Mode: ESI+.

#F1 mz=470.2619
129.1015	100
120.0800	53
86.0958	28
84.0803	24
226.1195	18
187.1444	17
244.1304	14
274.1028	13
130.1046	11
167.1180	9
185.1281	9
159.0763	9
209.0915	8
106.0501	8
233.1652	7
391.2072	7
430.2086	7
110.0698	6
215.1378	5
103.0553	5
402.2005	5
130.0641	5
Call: Best ion formula, uncertain: C21H36N5O7+. The call may need more than this one scan. RT = 3.7 min

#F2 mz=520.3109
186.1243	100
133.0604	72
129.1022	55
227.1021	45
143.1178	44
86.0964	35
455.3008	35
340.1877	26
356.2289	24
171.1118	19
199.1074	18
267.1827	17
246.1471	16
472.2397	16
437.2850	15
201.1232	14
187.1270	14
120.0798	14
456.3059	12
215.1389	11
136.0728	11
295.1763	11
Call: By mass alone: 129.1022 C6H13N2O+, 120.0798 C8H10N+, 86.0964 C5H12N+. No confident formula. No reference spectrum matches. RT = 3.7 min

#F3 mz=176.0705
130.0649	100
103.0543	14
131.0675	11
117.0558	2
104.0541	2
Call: Neutral losses: CH2O2 to 130.0649. [M+H]+ of C10H9NO2, probably Indole-3-acetic acid, O=C(O)Cc1c[nH]c2ccccc12. Class: Indoles and derivatives. RT = 3.9 min.
Possible structures for C10H9NO2 [M+H]+ (probability): Indole-3-acetic acid, O=C(O)Cc1c[nH]c2ccccc12 0.71; none of these 0.29

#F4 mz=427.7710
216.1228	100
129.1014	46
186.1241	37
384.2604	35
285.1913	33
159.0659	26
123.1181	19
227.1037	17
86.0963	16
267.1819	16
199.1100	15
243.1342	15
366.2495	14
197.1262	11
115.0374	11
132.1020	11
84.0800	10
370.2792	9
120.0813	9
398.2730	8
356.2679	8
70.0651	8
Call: By mass alone: 132.1020 C6H14NO2+, 120.0813 C8H10N+, 86.0963 C5H12N+, 84.0800 C5H10N+, 70.0651 C4H8N+. No confident formula. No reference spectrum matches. RT = 3.9 min

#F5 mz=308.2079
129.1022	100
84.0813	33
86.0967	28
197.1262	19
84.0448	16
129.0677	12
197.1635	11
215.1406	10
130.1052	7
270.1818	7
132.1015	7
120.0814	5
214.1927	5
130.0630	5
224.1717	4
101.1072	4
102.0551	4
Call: By mass alone: 129.1022 C6H13N2O+, 86.0967 C5H12N+, 84.0813 C5H10N+, 84.0448 C4H6NO+. Formula candidates: C15H26N5O2+, score 0.50. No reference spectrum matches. RT = 3.9 min

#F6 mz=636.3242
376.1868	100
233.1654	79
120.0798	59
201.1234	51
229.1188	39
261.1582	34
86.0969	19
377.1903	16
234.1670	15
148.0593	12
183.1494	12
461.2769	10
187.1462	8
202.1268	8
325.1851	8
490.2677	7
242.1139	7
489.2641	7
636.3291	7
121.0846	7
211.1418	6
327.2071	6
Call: Best ion formula, uncertain: C30H46N5O10+. RT = 3.9 min.
Possible structures for C30H45N5O10 [M+H]+ (probability): CC(C)CC(NC(=O)C(N)Cc1ccccc1)C(=O)NC(CCC(=O)O)C(=O)NC(CCC(=O)O)C(=O)NC(C(=O)O)C(C)C 0.13; CCC(C)C(NC(=O)C(Cc1ccccc1)NC(=O)C(N)CCCCNC(=O)CCC(=O)O)C(=O)NC(CCC(=O)O)C(=O)O (in silico) 0.05; CCC(C)C(NC(=O)C(N)CC(=O)O)C(=O)NC(C(=O)NC(Cc1ccccc1)C(=O)NC(CCC(=O)O)C(=O)O)C(C)CC (in silico) 0.03; none of these 0.79

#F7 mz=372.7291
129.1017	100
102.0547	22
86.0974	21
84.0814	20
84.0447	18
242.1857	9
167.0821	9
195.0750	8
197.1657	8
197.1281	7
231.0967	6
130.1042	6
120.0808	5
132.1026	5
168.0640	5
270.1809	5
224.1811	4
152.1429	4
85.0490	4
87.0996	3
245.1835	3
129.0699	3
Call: By mass alone: 132.1026 C6H14NO2+, 120.0808 C8H10N+, 102.0547 C4H8NO2+, 84.0814 C5H10N+, 84.0447 C4H6NO+. No confident formula. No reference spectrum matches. RT = 3.9 min

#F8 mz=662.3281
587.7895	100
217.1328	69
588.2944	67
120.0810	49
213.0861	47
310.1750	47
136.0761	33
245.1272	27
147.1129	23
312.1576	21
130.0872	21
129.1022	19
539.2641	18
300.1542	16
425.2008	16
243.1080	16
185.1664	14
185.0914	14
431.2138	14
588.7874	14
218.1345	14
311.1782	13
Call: By mass alone: 136.0761 C8H10NO+, 129.1022 C6H13N2O+, 120.0810 C8H10N+. No confident formula. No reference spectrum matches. RT = 3.9 min

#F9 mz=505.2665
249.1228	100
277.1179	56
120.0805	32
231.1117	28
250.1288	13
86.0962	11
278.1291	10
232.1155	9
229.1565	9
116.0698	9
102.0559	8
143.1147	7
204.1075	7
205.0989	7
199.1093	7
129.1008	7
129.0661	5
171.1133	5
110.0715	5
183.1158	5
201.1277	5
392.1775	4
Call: Best ion formula, uncertain: C25H37N4O7+. RT = 3.9 min

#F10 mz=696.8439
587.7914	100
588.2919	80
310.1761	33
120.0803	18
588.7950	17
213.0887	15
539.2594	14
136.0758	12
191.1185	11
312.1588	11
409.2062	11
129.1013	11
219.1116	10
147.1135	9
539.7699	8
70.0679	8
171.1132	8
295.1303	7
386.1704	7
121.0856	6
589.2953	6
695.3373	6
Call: By mass alone: 136.0758 C8H10NO+, 120.0803 C8H10N+. No confident formula. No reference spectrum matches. RT = 3.9 min

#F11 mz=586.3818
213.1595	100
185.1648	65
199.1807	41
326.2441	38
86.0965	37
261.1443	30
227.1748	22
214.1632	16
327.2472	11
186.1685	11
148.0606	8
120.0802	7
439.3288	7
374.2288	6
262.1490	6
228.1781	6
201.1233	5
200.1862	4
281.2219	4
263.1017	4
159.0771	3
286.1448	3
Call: Best ion formula, uncertain: C28H52N5O8+. RT = 4.0 min

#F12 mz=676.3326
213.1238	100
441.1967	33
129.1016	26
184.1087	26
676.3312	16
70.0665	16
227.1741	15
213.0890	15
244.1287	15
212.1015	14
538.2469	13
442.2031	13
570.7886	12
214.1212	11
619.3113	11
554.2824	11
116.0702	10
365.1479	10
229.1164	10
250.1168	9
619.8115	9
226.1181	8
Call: By mass alone: 116.0702 C5H10NO2+. No confident formula. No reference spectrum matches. RT = 4.0 min

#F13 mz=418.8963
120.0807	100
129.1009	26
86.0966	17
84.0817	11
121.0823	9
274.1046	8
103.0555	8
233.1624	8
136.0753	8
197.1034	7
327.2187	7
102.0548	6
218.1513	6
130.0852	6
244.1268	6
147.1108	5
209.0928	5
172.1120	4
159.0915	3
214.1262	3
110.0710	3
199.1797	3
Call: By mass alone: 120.0807 C8H10N+, 102.0548 C4H8NO2+, 86.0966 C5H12N+. No confident formula. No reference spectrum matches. RT = 4.0 min

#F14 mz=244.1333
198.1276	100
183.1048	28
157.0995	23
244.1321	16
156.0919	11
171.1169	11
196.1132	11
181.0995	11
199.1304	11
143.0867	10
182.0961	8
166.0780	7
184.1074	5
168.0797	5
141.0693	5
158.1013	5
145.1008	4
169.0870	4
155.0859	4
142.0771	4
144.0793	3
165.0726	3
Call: Neutral losses: CH2O2 to 198.1276. By mass alone: 171.1169 C13H15+. Formula candidates: C15H18NO2+, score 0.92. If right, neutral C15H17NO2, [M+H]+. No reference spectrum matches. RT = 4.1 min

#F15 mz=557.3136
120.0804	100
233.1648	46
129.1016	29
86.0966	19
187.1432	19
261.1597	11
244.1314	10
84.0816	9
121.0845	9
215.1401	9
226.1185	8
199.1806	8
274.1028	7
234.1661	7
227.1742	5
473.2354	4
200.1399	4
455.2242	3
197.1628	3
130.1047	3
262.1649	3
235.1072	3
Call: By mass alone: 120.0804 C8H10N+, 86.0966 C5H12N+, 84.0816 C5H10N+. No confident formula. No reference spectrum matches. RT = 4.4 min

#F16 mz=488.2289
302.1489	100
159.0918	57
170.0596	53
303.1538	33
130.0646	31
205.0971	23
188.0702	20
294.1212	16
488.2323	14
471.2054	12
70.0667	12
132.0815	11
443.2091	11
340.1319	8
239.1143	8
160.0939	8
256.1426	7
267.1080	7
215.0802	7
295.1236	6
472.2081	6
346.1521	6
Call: Likely NC(Cc1c[nH]c2ccccc12)C(=O)N1CCCC1C(=O)NC(Cc1c[nH]c2ccccc12)C(=O)O or a close isomer (C27H29N5O4, [M+H]+). RT = 4.4 min.
Possible structures for C27H29N5O4 [M+H]+ (probability): NC(Cc1c[nH]c2ccccc12)C(=O)N1CCCC1C(=O)NC(Cc1c[nH]c2ccccc12)C(=O)O 0.74; none of these 0.26

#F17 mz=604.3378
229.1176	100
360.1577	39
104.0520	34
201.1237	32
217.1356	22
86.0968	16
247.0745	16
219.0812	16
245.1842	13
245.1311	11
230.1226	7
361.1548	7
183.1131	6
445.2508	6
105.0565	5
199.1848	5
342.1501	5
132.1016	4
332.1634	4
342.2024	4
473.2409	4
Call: C27H50N5O8S+; most likely C27H49N5O8S as [M+H]+. No structure assigned. RT = 4.4 min

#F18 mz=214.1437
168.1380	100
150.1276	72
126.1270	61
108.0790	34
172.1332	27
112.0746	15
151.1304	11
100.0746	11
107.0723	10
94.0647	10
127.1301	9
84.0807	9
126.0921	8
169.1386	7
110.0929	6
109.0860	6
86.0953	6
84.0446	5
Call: Neutral losses: C2H2O to 172.1332, CH2O2 to 168.1380, CH2O2 + H2O to 150.1276. Tentatively 4-methyl-2-[[(Z)-4-oxopent-2-en-2-yl]amino]pentanoic acid, CC(=O)C=C(C)NC(CC(C)C)C(=O)O or a related isomer (C11H19NO3, [M+H]+). Class: Carboxylic acids and derivatives. RT = 4.7 min.
Possible structures for C11H19NO3 [M+H]+ (probability): 4-methyl-2-[[(Z)-4-oxopent-2-en-2-yl]amino]pentanoic acid, CC(=O)C=C(C)NC(CC(C)C)C(=O)O 0.52; 2-acetamido-3-propylhex-2-enoic acid, CCCC(CCC)=C(NC(C)=O)C(=O)O 0.06; N-methyl-N-[(3R)-5-methyl-2-oxohexan-3-yl]-2-oxopropanamide, CC(=O)C(=O)N(C)C(CC(C)C)C(C)=O 0.04; none of these 0.38

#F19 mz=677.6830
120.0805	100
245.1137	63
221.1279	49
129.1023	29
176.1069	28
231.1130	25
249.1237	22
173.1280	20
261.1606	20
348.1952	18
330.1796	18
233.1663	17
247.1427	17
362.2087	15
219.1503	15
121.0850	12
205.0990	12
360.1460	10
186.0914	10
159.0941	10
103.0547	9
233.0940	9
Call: By mass alone: 129.1023 C6H13N2O+, 120.0805 C8H10N+, 103.0547 C8H7+. No confident formula. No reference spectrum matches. RT = 4.7 min

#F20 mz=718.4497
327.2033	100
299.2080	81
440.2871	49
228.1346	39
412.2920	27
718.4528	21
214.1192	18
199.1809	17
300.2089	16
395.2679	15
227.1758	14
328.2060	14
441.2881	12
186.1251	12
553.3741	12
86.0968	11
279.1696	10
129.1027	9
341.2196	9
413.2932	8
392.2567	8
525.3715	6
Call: C36H60N7O8+; most likely C36H59N7O8 as [M+H]+. No structure assigned. RT = 4.7 min

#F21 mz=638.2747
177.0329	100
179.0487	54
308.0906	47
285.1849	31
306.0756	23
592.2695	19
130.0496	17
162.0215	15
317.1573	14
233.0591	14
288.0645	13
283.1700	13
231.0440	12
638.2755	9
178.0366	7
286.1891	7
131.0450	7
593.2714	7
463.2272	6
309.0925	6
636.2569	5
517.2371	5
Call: Neutral losses: CH2O2 to 592.2695. By mass alone: 130.0496 C5H8NO3+. Formula candidates: C26H44N3O15+, score 0.16. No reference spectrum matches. RT = 4.9 min

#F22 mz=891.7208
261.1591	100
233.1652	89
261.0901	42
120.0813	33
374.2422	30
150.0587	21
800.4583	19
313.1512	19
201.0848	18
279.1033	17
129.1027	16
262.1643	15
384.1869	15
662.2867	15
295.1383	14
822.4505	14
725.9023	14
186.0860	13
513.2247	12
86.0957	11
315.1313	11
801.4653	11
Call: By mass alone: 129.1027 C6H13N2O+, 120.0813 C8H10N+, 86.0957 C5H12N+. No confident formula. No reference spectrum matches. RT = 5.0 min

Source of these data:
Source given for the study: food metagenome
Mass spectrometer: maXis
Material: food and beverage
Extract: ethanol
Method: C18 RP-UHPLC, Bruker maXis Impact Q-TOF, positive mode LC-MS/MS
Data set: Global Foodomics dataset 3500
